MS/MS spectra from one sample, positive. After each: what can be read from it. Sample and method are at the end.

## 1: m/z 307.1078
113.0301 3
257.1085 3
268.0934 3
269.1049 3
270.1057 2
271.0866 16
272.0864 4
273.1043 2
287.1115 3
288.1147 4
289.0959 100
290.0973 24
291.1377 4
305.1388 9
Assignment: C18H15N2O3+; most likely C18H14N2O3 as [M+H]+. No structure assigned. Elutes at 7.9 min.
Annotated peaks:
- 271.0866 C18H11N2O+ (2 H2O lost)
- 289.0959 C18H13N2O2+ (H2O lost)

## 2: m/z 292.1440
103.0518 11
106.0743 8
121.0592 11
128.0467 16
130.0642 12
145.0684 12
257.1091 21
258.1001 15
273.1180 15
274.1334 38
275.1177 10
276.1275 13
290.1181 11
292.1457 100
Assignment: Neutral losses: NH3 to 275.1177, H2O to 274.1334. Elutes at 7.9 min.

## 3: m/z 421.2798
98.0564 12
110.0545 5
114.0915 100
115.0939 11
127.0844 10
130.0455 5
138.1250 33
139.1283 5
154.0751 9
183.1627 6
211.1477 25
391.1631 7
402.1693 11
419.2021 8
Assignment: Ion formula probably C22H37N4O4+. Elutes at 7.9 min.
Possible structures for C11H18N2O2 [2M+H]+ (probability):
- Cyclo(proline-leucine), CC(C)CC1NC(=O)C2CCCN2C1=O (30%)
- not listed (70%)
Annotated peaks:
- 114.0915 C6H12NO+
- 127.0844 C6H11N2O+
- 211.1477 C16H19+

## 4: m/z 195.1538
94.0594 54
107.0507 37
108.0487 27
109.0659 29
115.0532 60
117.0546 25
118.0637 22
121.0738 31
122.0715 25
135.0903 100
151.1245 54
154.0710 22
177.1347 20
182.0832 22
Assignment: Unknown. Elutes at 7.9 min.

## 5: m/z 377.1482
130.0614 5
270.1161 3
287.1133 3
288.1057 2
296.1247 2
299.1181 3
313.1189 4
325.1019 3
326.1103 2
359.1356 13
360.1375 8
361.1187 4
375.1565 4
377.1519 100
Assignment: Neutral losses: H2O to 359.1356. Elutes at 7.9 min.

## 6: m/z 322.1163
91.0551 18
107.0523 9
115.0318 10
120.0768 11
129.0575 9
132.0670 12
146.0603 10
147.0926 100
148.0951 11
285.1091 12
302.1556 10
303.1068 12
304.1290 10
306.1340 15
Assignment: C16H17N3NaO3+; most likely C16H17N3O3 as [M+Na]+. No structure assigned. This ion alone may not settle the call. Elutes at 7.9 min.
Annotated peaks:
- 91.0551 C7H7+
- 146.0603 C9H8NO+
- 147.0926 C9H11N2+

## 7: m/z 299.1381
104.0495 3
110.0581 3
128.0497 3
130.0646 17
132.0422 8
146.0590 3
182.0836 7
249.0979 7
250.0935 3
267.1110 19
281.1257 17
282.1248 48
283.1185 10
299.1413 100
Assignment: Neutral losses: H2O to 281.1257, CH4O to 267.1110. Low-mass fragments fit 104.0495 C7H6N+. Elutes at 8.0 min.

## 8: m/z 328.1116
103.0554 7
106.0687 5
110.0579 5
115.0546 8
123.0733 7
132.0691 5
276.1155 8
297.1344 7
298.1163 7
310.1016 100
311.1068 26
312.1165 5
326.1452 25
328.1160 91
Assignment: Neutral losses: H2O to 310.1016. Candidate ion formulas, none certain: C17H18N3O2S+ (64% of fragment height). If right, neutral C17H17N3O2S, [M+H]+. If C17H18N3O2S+: assigned ions: 310.1016 C17H16N3OS+, 115.0546 C9H7+, 110.0579 C6H8NO+. Elutes at 8.0 min.

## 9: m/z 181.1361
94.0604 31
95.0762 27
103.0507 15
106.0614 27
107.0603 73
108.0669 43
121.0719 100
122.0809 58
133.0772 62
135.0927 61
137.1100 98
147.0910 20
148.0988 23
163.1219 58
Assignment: Neutral losses: C2H6O to 135.0927. Elutes at 8.0 min.

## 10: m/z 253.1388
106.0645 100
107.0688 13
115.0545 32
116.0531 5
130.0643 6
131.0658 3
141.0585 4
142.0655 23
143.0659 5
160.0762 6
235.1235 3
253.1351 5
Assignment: Candidate ion formulas, none certain: C13H21N2OS+ (68% of fragment height). Elutes at 8.1 min.

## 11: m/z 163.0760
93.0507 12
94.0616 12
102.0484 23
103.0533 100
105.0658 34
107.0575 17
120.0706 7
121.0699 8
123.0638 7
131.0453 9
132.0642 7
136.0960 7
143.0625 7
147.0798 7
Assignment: Ion formula probably C10H11O2+. Elutes at 8.1 min.
Possible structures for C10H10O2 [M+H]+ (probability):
- Methylcinnamate, COC(=O)C=Cc1ccccc1 (34%)
- 2-Methoxy-4-allylidene-2,5-cyclohexadiene-1-one, C=CC=C1C=CC(=O)C(OC)=C1 (8%)
- not listed (58%)
Annotated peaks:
- 103.0533 C8H7+ (C2H4O2 lost)

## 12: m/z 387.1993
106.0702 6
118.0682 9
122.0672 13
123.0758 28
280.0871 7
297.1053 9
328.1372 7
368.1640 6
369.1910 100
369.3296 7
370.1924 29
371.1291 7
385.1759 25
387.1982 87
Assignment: Candidate ion formulas, none certain: C18H28N4NaO4+ (55% of fragment height). Elutes at 8.2 min.

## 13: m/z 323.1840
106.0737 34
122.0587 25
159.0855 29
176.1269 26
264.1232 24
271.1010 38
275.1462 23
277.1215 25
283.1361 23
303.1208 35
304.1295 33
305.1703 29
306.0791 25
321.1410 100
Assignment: Neutral losses: H2O to 305.1703. Elutes at 8.2 min.

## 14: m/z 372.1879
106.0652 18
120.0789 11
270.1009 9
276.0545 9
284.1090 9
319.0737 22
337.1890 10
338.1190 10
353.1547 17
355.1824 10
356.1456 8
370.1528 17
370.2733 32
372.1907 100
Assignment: Low-mass fragments fit 106.0652 C7H8N+. Elutes at 8.3 min.

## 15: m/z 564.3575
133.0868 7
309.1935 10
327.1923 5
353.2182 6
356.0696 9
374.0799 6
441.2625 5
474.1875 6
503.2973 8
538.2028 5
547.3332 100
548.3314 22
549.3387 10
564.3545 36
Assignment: Candidate ion formulas, none certain: C37H46N3O2+ (69% of fragment height). Elutes at 8.3 min.

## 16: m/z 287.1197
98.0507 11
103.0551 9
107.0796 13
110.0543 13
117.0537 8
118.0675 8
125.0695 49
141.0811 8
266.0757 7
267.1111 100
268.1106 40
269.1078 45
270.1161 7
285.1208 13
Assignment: Neutral losses: H2O to 269.1078, HF to 267.1111. Low-mass fragments fit 117.0537 C5H9O3+, 107.0796 C3H11N2O2+. Elutes at 8.3 min.

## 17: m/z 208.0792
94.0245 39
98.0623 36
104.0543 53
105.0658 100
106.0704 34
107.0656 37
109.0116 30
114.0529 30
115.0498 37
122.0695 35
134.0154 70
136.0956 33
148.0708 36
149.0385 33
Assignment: Low-mass fragments fit 136.0956 C5H14NO3+. Elutes at 8.3 min.

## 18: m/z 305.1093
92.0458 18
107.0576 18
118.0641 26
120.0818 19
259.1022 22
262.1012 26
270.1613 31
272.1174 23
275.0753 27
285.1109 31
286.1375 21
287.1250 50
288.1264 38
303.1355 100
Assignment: Neutral losses: HNCO to 262.1012, CH2O2 to 259.1022. Elutes at 8.4 min.

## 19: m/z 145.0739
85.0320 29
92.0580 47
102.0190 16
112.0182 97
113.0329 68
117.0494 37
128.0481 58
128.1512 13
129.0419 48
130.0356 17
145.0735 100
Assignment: Low-mass fragments fit 102.0190 C3H4NO3+. Elutes at 8.4 min.

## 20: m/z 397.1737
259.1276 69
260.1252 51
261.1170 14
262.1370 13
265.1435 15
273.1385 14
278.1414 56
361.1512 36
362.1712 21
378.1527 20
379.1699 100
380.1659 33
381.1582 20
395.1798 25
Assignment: Neutral losses: 2 H2O to 361.1512. Elutes at 8.4 min.

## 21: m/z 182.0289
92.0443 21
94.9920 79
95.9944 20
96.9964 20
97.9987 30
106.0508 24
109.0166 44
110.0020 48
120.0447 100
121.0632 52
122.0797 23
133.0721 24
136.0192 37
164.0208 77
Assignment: Not annotated. Elutes at 8.5 min.

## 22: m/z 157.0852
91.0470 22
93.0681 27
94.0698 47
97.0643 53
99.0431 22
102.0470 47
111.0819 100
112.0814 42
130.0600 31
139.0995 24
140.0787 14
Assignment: Neutral losses: C2H4O2 to 97.0643, CH2O2 + H2O to 93.0681. Elutes at 8.5 min.

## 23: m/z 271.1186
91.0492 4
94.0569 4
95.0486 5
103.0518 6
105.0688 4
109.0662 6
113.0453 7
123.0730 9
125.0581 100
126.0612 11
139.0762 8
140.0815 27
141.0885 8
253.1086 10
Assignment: Neutral losses: H2O to 253.1086, C6H10O4 to 125.0581. Candidate ion formulas, none certain: C14H15N4O2+ (61% of fragment height). Elutes at 8.6 min.

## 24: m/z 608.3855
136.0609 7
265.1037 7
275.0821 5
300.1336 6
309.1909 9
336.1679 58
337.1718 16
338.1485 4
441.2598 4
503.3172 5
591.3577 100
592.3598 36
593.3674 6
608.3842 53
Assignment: Ion formula probably C26H58NO14+. A better scan would help confirm this. Elutes at 8.6 min.

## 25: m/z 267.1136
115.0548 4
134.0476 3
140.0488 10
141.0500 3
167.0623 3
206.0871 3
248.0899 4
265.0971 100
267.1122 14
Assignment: Ion formula probably C16H15N2O2+. Elutes at 8.7 min.

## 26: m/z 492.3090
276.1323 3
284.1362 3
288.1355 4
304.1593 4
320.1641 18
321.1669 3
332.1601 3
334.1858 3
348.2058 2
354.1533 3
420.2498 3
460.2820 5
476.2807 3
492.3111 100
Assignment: Neutral losses: CH4O to 460.2820. Elutes at 8.7 min.

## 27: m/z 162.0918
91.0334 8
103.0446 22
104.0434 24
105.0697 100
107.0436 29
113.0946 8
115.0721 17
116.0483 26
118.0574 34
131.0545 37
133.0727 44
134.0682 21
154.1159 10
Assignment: Neutral losses: C2H6O to 116.0483. Low-mass fragments fit 105.0697 C8H9+. Elutes at 8.7 min.

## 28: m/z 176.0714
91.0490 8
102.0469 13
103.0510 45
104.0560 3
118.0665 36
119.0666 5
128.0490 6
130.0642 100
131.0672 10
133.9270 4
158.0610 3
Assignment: C10H10NO2+; most likely C10H9NO2 as [M+H]+. No structure assigned. A better scan would help confirm this. Elutes at 8.7 min.
Annotated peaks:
- 128.0490 C9H6N+ (CH4O2 lost)
- 130.0642 C9H8N+ (CH2O2 lost)

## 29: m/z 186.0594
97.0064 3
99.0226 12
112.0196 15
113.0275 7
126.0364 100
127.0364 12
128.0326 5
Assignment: C8H12NO2S+; most likely C8H11NO2S as [M+H]+. No structure assigned. Elutes at 8.7 min.
Possible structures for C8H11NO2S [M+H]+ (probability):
- CC(=O)OCCc1scnc1C (49%)
- not listed (51%)
Annotated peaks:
- 112.0196 C5H6NS+ (C3H6O2 lost)
- 126.0364 C6H8NS+ (C2H4O2 lost)

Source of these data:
Organism: Bacillus tequilensis
MS platform: micrOTOF-Q II
Preparation in this study: Cultivation in A1 liquid medium, ethyl acetate extraction, LC-MS on micrOTOF-Q II.
Method: micrOTOF-Q II
Extract: ethyl acetate
Material: bacterial culture extract
Medium: A1 liquid medium
Strain: BRB-191
Study: Marine Bacteria from Sao / Brazil
